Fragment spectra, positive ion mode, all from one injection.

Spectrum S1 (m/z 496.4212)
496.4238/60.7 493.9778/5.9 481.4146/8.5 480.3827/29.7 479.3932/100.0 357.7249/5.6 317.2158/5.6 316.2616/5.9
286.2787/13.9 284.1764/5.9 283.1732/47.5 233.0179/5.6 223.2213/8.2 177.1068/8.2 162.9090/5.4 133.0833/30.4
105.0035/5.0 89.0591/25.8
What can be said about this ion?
Neutral losses: NH3 to 479.3932. Fragments with one fitting formula: 89.0591 C4H9O2+. Commonly read as 89.0591 (polyethylene glycol unit), though other structures fit. Elutes at 437 s.

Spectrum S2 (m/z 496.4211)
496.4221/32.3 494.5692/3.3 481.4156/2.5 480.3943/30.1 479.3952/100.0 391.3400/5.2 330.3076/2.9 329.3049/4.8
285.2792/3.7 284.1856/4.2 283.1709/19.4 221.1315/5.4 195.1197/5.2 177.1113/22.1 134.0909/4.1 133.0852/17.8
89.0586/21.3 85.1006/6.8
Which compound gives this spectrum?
Tentatively 3,6,9,12,15,18-Hexaoxadotriacontan-1-ol, CCCCCCCCCCCCCCOCCOCCOCCOCCOCCOCCO or a related isomer (C26H54O7, [M+NH4]+). Class: Organooxygen compounds. Confidence 0.65. Elutes at 438 s.
Annotated peaks: 85.1006 C6H13+; 195.1197 C8H19O5+; 283.1709 C12H27O7+; 391.3400 C22H47O5+; 479.3952 C26H55O7+ (loss of NH3); 496.4221 precursor
Ranked candidates for C26H54O7 [M+NH4]+: 3,6,9,12,15,18-Hexaoxadotriacontan-1-ol, CCCCCCCCCCCCCCOCCOCCOCCOCCOCCOCCO, p=65%; not listed, p=35%

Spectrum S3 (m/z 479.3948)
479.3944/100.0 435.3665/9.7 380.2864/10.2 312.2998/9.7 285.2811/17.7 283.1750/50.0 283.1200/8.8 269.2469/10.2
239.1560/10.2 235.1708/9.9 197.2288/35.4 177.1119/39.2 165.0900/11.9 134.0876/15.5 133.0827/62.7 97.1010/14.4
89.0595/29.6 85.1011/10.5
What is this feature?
Best ion formula, uncertain: C26H55O7+. Elutes at 438 s.

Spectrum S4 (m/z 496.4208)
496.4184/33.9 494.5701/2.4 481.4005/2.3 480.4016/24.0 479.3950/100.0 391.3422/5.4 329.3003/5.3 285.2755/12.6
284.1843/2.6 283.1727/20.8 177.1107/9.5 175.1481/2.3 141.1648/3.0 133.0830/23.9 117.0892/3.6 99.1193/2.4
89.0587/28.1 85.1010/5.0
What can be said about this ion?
Tentatively 3,6,9,12,15,18-Hexaoxadotriacontan-1-ol, CCCCCCCCCCCCCCOCCOCCOCCOCCOCCOCCO or a related isomer (C26H54O7, [M+NH4]+). Class: Organooxygen compounds. Confidence 0.65. Elutes at 439 s.
Annotated peaks: 85.1010 C6H13+; 283.1727 C12H27O7+; 479.3950 C26H55O7+ (loss of NH3); 496.4184 precursor
Ranked candidates for C26H54O7 [M+NH4]+: 3,6,9,12,15,18-Hexaoxadotriacontan-1-ol, CCCCCCCCCCCCCCOCCOCCOCCOCCOCCOCCO, p=65%; not listed, p=35%

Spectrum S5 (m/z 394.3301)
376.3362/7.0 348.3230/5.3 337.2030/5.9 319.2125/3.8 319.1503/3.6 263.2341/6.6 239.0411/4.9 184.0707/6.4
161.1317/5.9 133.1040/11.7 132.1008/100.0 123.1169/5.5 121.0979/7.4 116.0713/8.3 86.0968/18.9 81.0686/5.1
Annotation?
A weak lead: FA 18:2 amide of leucine, C24H43NO3, [M+H]+. Confidence 0.63. Elutes at 439 s.
Annotated peaks: 81.0686 C6H9+; 86.0968 C5H12N+; 116.0713 C5H10NO2+; 123.1169 C9H15+; 132.1008 C6H14NO2+; 161.1317 C12H17+; 263.2341 C18H31O+; 348.3230 C23H42NO+ (loss of CH2O2)

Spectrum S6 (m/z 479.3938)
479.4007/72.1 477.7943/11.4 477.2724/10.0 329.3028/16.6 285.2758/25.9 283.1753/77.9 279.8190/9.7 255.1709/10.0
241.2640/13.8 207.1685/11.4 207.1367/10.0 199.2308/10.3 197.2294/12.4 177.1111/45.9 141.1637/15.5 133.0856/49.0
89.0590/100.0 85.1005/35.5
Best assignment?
Candidate ion formulas, none certain: C26H55O7+, score 0.51. Top candidate: [M+H]+ of C26H54O7. If C26H55O7+: fragments: 329.3028 C20H41O3+, 285.2758 C18H37O2+, 283.1753 C12H27O7+, 207.1367 C13H19O2+, 141.1637 C10H21+, 85.1005 C6H13+. Elutes at 440 s.

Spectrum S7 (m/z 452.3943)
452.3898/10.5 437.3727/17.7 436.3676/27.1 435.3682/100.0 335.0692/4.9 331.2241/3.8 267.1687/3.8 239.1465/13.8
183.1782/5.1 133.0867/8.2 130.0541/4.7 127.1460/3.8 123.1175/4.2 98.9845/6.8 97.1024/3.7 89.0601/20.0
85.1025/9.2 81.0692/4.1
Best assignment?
Best ion formula, uncertain: C24H54NO6+. This ion alone may not settle the call. Confidence 0.79. Elutes at 440 s.
Annotated peaks: 81.0692 C6H9+; 123.1175 C9H15+; 239.1465 C10H23O6+; 435.3682 C24H51O6+ (loss of NH3); 452.3898 precursor

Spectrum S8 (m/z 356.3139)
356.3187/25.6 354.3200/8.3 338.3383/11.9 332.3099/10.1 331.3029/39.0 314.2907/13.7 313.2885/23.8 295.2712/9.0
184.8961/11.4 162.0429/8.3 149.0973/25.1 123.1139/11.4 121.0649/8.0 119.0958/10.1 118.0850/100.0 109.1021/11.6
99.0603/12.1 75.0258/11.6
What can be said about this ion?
Best ion formula, uncertain: C21H42NO3+. Confidence 0.56. Elutes at 442 s.
Annotated peaks: 109.1021 C8H13+; 118.0850 C5H12NO2+; 121.0649 C8H9O+
Ranked candidates for C21H41NO3 [M+H]+: N-Palmitoyl valine, CCCCCCCCCCCCCCCC(=O)NC(C(=O)O)C(C)C, p=10%; CCCCCCCCCCCCCCCC(=O)NC(CC)C(=O)OC, p=6%; 2-(hexadecanoylamino)pentanoic acid, CCCCCCCCCCCCCCCC(=O)NC(CCC)C(=O)O, p=4%; not listed, p=80%

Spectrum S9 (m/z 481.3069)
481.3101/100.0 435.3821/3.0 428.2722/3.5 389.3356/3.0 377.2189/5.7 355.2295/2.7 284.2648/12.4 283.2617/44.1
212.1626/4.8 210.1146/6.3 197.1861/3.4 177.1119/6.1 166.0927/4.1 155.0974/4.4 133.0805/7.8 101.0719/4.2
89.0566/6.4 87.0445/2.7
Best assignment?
Best ion formula, uncertain: C29H46KO3+. This ion alone may not settle the call. Confidence 0.62. Elutes at 442 s.
Annotated peaks: 87.0445 C4H7O2+; 283.2617 C18H35O2+; 377.2189 C24H34KO+; 389.3356 C26H45O2+ (loss of C3HKO); 481.3101 precursor

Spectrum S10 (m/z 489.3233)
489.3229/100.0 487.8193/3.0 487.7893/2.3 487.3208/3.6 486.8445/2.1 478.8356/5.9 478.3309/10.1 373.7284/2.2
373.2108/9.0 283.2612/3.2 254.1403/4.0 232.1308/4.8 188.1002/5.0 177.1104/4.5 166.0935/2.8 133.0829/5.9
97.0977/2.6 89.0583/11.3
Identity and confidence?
Fragments with one fitting formula: 89.0583 C4H9O2+. Commonly read as 89.0583 (polyethylene glycol unit), though other structures fit. Elutes at 444 s.

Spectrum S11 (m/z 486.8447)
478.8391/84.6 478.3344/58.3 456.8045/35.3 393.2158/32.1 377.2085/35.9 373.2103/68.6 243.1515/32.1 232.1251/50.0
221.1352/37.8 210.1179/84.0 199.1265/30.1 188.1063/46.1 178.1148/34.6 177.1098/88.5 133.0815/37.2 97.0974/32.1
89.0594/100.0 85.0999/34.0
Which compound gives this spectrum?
Fragments with one fitting formula: 89.0594 C4H9O2+, 85.0999 C6H13+. Commonly read as 89.0594 (polyethylene glycol unit), though other structures fit. Elutes at 444 s.

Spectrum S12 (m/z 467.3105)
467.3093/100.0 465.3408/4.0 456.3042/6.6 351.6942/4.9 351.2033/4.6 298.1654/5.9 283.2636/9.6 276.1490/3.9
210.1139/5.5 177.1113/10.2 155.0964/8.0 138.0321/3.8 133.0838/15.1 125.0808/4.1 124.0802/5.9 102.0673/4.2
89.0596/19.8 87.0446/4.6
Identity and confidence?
Fragments with one fitting formula: 89.0596 C4H9O2+, 87.0446 C4H7O2+. Commonly read as 89.0596 (polyethylene glycol unit), though other structures fit. Elutes at 444 s.

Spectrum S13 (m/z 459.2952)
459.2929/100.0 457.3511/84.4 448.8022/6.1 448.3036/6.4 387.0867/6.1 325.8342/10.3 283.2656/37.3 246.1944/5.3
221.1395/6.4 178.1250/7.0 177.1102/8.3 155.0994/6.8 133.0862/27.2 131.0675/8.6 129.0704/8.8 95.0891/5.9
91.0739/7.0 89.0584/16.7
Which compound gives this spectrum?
Best ion formula, uncertain: C24H43O8+. This scan alone may not settle the call. Elutes at 444 s.

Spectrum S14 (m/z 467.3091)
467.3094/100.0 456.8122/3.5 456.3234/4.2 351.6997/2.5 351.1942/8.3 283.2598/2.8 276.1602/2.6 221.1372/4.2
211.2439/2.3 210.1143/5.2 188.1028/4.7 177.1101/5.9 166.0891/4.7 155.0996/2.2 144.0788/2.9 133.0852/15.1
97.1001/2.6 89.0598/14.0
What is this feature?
Fragments with one fitting formula: 97.1001 C7H13+, 89.0598 C4H9O2+. Commonly read as 89.0598 (polyethylene glycol unit), though other structures fit. Elutes at 445 s.

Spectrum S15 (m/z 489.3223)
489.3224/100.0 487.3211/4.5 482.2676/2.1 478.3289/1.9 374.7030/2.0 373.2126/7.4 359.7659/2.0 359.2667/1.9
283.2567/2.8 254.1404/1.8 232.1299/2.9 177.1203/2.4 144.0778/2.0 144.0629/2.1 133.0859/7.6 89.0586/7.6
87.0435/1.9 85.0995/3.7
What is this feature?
Fragments with one fitting formula: 89.0586 C4H9O2+, 87.0435 C4H7O2+, 85.0995 C6H13+. Commonly read as 89.0586 (polyethylene glycol unit), though other structures fit. Elutes at 445 s.

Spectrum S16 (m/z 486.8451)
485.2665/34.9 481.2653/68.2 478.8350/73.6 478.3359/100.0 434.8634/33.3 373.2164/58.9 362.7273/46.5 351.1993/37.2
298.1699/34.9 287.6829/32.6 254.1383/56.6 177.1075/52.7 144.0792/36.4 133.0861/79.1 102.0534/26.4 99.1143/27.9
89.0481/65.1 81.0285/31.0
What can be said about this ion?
Fragments with one fitting formula: 102.0534 C4H8NO2+. Elutes at 445 s.

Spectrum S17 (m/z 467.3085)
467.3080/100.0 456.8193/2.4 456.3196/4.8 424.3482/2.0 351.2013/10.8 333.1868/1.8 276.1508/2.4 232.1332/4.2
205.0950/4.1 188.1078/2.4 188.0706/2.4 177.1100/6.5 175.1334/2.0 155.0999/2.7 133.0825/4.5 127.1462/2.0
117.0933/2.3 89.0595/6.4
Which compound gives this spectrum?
Fragments with one fitting formula: 127.1462 C9H19+, 89.0595 C4H9O2+. Commonly read as 89.0595 (polyethylene glycol unit), though other structures fit. Elutes at 446 s.

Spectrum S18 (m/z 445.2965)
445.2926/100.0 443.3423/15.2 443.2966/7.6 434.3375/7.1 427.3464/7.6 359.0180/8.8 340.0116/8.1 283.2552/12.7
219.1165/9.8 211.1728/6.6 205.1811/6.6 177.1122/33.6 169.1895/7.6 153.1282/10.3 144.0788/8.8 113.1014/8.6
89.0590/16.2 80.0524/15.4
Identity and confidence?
Fragments with one fitting formula: 153.1282 C10H17O+, 89.0590 C4H9O2+. Commonly read as 89.0590 (polyethylene glycol unit), though other structures fit. Elutes at 446 s.

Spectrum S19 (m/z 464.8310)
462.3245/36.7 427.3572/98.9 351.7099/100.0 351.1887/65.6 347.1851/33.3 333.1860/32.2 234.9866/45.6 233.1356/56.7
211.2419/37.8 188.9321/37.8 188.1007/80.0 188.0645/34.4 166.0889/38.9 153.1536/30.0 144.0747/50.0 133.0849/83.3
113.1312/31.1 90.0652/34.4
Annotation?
Fragments with one fitting formula: 113.1312 C8H17+. Elutes at 447 s.

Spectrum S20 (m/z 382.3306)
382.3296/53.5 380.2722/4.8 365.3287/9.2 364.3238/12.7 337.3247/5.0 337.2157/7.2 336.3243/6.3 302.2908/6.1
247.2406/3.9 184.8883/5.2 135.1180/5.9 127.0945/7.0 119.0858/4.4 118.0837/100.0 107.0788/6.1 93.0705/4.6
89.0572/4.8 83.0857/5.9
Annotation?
Ion formula C23H44NO3+; adduct and structure open. This scan alone may not settle the call. Much of the strong signal is not assigned to this ion. Elutes at 449 s.

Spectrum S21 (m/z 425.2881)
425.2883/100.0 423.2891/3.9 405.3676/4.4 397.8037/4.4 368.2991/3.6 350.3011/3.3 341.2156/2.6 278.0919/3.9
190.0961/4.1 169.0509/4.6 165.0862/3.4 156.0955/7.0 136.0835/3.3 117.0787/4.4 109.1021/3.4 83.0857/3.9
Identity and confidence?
Best ion formula, uncertain: C22H42NaO6+. This scan alone may not settle the call. Elutes at 450 s.

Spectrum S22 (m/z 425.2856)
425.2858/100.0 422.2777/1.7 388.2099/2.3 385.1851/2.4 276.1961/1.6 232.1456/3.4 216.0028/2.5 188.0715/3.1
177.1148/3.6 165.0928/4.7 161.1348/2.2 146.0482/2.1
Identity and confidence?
Best ion formula, uncertain: C22H42NaO6+. This scan alone may not settle the call. Elutes at 451 s.

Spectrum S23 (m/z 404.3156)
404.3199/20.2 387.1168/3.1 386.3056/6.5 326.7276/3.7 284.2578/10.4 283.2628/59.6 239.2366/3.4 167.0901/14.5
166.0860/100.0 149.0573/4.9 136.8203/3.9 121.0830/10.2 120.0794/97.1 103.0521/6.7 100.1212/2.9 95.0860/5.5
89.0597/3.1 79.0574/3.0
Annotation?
Likely Phe-C16:0, CCCCCCCCCCCCCCCC(=O)NC(Cc1ccccc1)C(=O)O or a close isomer (C25H41NO3, [M+H]+). Class: Carboxylic acids and derivatives. Confidence 0.86. Elutes at 451 s.
Annotated peaks: 95.0860 C7H11+; 103.0521 C8H7+; 120.0794 C8H10N+; 149.0573 C9H9O2+; 166.0860 C9H12NO2+; 283.2628 C18H35O2+; 284.2578 C17H34NO2+; 386.3056 C25H40NO2+ (loss of H2O)
Ranked candidates for C25H41NO3 [M+H]+: Phe-C16:0, CCCCCCCCCCCCCCCC(=O)NC(Cc1ccccc1)C(=O)O, p=86%; not listed, p=14%

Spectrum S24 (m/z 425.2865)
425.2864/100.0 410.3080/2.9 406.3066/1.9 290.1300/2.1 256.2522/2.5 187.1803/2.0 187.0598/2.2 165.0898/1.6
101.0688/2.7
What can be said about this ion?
Best ion formula, uncertain: C22H42NaO6+. This scan alone may not settle the call. Elutes at 452 s.

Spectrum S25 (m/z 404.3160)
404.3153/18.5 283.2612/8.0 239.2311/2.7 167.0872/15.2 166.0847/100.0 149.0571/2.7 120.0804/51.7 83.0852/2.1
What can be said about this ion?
Likely Phe-C16:0, CCCCCCCCCCCCCCCC(=O)NC(Cc1ccccc1)C(=O)O or a close isomer (C25H41NO3, [M+H]+). Class: Carboxylic acids and derivatives. Confidence 0.89. Elutes at 453 s.
Annotated peaks: 120.0804 C8H10N+; 166.0847 C9H12NO2+; 283.2612 C18H35O2+; 404.3153 precursor
Ranked candidates for C25H41NO3 [M+H]+: Phe-C16:0, CCCCCCCCCCCCCCCC(=O)NC(Cc1ccccc1)C(=O)O, p=89%; not listed, p=11%

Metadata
Source: Homo sapiens
Instrument: maXis impact HD
Preparation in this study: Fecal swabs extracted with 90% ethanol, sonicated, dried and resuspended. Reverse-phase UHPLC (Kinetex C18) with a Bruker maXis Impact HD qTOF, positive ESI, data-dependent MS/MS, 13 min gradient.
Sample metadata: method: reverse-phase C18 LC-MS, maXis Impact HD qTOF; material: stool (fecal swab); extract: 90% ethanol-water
Study: American Gut Phase 1 - Metabolomics
Accession: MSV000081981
